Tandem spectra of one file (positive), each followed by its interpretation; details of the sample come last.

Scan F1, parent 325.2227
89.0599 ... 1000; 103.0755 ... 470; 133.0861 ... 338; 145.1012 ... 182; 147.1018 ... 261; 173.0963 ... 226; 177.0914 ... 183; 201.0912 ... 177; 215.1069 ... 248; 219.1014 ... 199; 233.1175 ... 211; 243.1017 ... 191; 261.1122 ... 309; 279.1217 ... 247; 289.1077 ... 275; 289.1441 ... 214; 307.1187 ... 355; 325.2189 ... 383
Ion C15H33O7+, likely [M+H]+ of C15H32O7; structure open. Elutes at 273 s.

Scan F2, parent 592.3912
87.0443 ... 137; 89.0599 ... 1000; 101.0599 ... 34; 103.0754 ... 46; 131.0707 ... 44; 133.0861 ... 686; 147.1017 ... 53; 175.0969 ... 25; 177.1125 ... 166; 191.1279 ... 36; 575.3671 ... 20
Ion C26H58NO13+, likely [M+NH4]+ of C26H54O13; structure open. Class: Organooxygen compounds. (p = 0.76). Elutes at 310 s.
Assigned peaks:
  87.0443 C4H7O2+
  89.0599 C4H9O2+
  103.0754 C5H11O2+
  131.0707 C6H11O3+
  133.0861 C6H13O3+
  147.1017 C7H15O3+
  177.1125 C8H17O4+
Chance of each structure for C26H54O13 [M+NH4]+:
  CCOCCOCCOCCOCCOCCOCCOCCOCCOCCOCCOCCOCCO, p=43%
  OCCOCCOCCOCCOCCOCCCCOCCOCCOCCOCCOCCOCCO, p=5%
  something else, p=52%

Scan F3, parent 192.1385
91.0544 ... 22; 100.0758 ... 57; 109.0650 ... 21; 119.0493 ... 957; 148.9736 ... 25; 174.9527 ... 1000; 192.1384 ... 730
Ion formula C12H18NO+; adduct and structure open. Elutes at 324 s.

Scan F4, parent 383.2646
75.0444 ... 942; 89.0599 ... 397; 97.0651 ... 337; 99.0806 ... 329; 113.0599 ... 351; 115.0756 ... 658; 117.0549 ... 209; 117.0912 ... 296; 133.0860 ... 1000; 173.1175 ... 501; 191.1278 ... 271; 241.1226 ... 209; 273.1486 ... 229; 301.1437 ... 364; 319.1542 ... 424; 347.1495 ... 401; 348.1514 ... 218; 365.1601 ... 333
Ion C18H39O8+, likely [M+H]+ of C18H38O8; structure open. (p = 0.71). Elutes at 317 s.
Assigned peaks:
  75.0444 C3H7O2+
  89.0599 C4H9O2+
  97.0651 C6H9O+
  99.0806 C6H11O+
  113.0599 C6H9O2+
  115.0756 C6H11O2+
  117.0549 C5H9O3+
  117.0912 C6H13O2+
  133.0860 C6H13O3+
  173.1175 C9H17O3+
  191.1278 C9H19O4+ (C9H20O4 lost)

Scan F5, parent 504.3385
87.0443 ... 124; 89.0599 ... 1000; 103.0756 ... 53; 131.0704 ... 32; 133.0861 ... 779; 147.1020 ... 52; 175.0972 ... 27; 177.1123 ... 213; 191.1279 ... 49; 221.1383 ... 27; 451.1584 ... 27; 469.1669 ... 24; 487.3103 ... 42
[M+NH4]+ of C22H46O11; best candidate, uncertain: CCOCCOCCOCCOCCOCCOCCOCCOCCOCCOCCO. Class: Organooxygen compounds. (p = 0.61). Elutes at 294 s.
Assigned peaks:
  87.0443 C4H7O2+
  89.0599 C4H9O2+
  103.0756 C5H11O2+
  133.0861 C6H13O3+
  147.1020 C7H15O3+
  177.1123 C8H17O4+
  191.1279 C9H19O4+
Chance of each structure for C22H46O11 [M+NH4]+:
  CCOCCOCCOCCOCCOCCOCCOCCOCCOCCOCCO, p=61%
  OCCOCCOCCOCCOCCCCOCCOCCOCCOCCOCCO, p=3%
  something else, p=36%

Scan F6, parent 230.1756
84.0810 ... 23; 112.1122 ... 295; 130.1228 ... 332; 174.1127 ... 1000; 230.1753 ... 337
[M+H]+ of C12H23NO3, probably Icaridin, CCC(C)OC(=O)N1CCCCC1CCO. Class: Piperidines. (p = 0.81). Elutes at 290 s.
Assigned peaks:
  112.1122 C7H14N+ (C5H10O3 lost)
  130.1228 C7H16NO+ (piece *N1CCCCC1CCO)
  174.1127 C8H16NO3+ (piece *OC(=O)N1CCCCC1CCO)
  230.1753 precursor
Chance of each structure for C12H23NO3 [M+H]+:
  Icaridin, CCC(C)OC(=O)N1CCCCC1CCO, p=81%
  something else, p=19%

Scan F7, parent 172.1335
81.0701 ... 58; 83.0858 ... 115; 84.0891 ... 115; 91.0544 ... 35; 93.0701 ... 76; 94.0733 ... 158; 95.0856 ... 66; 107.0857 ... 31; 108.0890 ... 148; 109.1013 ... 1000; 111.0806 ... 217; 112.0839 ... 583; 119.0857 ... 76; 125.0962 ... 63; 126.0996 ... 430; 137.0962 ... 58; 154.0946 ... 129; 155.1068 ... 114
Ion C9H18NO2+, likely [M+NH4]+ of C9H14O2; structure open. Elutes at 254 s.

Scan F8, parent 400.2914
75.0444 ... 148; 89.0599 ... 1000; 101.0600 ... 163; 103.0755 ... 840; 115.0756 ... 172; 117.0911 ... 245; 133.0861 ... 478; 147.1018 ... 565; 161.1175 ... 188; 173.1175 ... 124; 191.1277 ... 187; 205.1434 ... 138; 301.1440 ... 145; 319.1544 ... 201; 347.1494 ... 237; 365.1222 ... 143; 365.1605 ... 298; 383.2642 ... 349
Ion C18H42NO8+, likely [M+NH4]+ of C18H38O8; structure open. Class: Organooxygen compounds. (p = 0.80). Elutes at 315 s.
Assigned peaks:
  75.0444 C3H7O2+
  89.0599 C4H9O2+
  101.0600 C5H9O2+
  103.0755 C5H11O2+
  115.0756 C6H11O2+
  117.0911 C6H13O2+
  133.0861 C6H13O3+
  147.1018 C7H15O3+
  161.1175 C8H17O3+
  173.1175 C9H17O3+
  191.1277 C9H19O4+
  205.1434 C10H21O4+ (C8H21NO4 lost)
  383.2642 C18H39O8+ (NH3 lost)

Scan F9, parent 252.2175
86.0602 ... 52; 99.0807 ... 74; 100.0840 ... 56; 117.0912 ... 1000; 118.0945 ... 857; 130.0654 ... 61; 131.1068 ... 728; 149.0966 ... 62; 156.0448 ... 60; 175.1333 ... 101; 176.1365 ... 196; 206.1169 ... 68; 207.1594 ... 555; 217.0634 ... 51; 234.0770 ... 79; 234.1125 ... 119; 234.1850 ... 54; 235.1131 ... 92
Ion C12H30NO4+, likely [M+NH4]+ of C12H26O4; structure open. (p = 0.88). Elutes at 273 s.
Assigned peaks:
  99.0807 C6H11O+ (C6H19NO3 lost)
  117.0912 C6H13O2+ (C6H17NO2 lost)
  131.1068 C7H15O2+ (C5H15NO2 lost)
  175.1333 C9H19O3+ (C3H11NO lost)
  207.1594 C10H23O4+ (C2H7N lost)

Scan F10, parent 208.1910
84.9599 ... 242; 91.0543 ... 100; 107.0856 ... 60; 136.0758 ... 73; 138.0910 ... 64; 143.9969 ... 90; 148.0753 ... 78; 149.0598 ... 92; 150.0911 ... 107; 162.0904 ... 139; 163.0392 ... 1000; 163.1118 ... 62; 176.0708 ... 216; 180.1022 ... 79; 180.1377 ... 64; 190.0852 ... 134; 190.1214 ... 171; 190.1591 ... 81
Tentative composition C10H26NO3+. This spectrum alone may not be enough to confirm it. Elutes at 295 s.

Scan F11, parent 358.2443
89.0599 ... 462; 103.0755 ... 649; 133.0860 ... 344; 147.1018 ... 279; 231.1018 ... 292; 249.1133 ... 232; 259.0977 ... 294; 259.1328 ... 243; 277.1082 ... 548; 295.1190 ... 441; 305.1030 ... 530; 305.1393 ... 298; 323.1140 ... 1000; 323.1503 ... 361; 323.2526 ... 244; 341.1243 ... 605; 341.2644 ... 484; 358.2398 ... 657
Ion formula C15H36NO8+; adduct and structure open. Elutes at 241 s.

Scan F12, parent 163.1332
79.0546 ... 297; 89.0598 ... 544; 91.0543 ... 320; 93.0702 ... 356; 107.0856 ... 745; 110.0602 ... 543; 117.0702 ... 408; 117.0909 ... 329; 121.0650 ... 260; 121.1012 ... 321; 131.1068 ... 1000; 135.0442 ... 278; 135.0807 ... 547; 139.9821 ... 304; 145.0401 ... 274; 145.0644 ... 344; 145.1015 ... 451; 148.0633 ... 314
Tentative composition C8H19O3+. This scan alone may not settle the call. Elutes at 282 s.

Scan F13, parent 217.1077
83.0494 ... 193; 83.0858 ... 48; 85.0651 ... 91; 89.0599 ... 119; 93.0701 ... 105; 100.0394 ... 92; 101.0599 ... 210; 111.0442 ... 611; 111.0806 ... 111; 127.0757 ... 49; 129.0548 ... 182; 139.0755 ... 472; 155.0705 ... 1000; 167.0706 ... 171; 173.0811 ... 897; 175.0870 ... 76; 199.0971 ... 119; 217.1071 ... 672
[M+H]+ of C10H16O5; best candidate, uncertain: Lactone G (AA-DEG), O=C1CCCCC(=O)OCCOCCO1. (p = 0.60). Elutes at 284 s.
Assigned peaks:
  83.0494 C5H7O+ (C5H10O4 lost)
  83.0858 C6H11+ (C4H6O5 lost)
  85.0651 C5H9O+ (C5H8O4 lost)
  89.0599 C4H9O2+ (C6H8O3 lost)
  93.0701 C7H9+ (C3H8O5 lost)
  101.0599 C5H9O2+ (C5H8O3 lost)
  111.0442 C6H7O2+ (C4H10O3 lost)
  111.0806 C7H11O+ (C3H6O4 lost)
  127.0757 C7H11O2+ (C3H6O3 lost)
  129.0548 C6H9O3+ (C4H8O2 lost)
  139.0755 C8H11O2+ (C2H6O3 lost)
  155.0705 C8H11O3+ (C2H6O2 lost)
  167.0706 C9H11O3+ (CH6O2 lost)
  173.0811 C8H13O4+ (C2H4O lost)
  199.0971 C10H15O4+ (H2O lost)
  217.1071 precursor
Chance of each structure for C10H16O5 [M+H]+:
  Lactone G (AA-DEG), O=C1CCCCC(=O)OCCOCCO1, p=60%
  something else, p=40%

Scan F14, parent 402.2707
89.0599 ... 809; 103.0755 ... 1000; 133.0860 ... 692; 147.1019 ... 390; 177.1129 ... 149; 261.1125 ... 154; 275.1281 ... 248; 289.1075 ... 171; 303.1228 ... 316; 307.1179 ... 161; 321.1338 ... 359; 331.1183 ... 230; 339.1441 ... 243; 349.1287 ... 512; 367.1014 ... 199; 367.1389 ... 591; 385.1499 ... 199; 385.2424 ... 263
Tentatively COCCOCCOCCOCCOCCOCCOCCOCCO or a related isomer (C17H36O9, [M+NH4]+). Some main peaks are unassigned, so the spectrum may be mixed. Elutes at 256 s.

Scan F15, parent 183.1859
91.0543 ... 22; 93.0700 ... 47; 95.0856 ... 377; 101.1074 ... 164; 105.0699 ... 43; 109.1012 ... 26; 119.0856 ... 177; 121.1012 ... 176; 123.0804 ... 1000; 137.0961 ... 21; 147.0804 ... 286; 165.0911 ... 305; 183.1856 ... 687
Ion C11H23N2+, likely [M+H]+ of C11H22N2; structure open. Some main peaks are unassigned, so the spectrum may be mixed. Elutes at 264 s.

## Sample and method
Source given for the study: environmental samples
MS platform: Q Exactive
Preparation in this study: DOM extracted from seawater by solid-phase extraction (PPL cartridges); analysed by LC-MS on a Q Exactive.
Method: Q Exactive LC-MS
Material: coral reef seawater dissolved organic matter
Setting: coral reef
Extract: solid-phase extraction (PPL)
Data set: DOM - Curacao Coral Reef
